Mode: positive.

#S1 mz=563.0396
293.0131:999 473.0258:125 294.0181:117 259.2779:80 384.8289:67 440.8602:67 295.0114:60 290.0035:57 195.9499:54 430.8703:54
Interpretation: Candidate ion formulas, none certain: C16H19O22+ (score 0.10, explains 66%). Retention time: 2.5 min.

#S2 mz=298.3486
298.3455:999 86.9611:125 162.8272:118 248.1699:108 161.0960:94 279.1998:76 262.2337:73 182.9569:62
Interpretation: Ion formula probably C20H44N+. A better scan would help confirm this. Retention time: 4.4 min.

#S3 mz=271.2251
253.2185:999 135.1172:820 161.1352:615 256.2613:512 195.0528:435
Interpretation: Ion formula C16H31O3+; adduct and structure open. A better scan would help confirm this. Estimated probability 0.92. Retention time: 4.4 min.

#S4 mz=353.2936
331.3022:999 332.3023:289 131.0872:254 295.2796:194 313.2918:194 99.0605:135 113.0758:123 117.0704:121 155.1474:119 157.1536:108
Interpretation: No annotation. Retention time: 5.3 min.

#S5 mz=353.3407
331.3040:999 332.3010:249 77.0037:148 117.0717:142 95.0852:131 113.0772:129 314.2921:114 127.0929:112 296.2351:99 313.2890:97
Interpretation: No annotation. Retention time: 5.6 min.

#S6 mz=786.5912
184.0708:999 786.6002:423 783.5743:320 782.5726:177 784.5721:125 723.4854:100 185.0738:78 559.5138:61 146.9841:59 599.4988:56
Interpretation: Ion formula probably C44H85NO8P+. A better scan would help confirm this. Retention time: 6.1 min.

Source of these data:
Organism or sample type: Homo sapiens
Mass spectrometer: maXis
Preparation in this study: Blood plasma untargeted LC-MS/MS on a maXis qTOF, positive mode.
Time: 480 min after dosing
Clinical group: after antibiotics
Treatment: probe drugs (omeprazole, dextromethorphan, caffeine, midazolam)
Material: blood plasma
Method: LC-MS/MS positive mode maXis
Project: INN - Drug Metabolism Blood
Keywords: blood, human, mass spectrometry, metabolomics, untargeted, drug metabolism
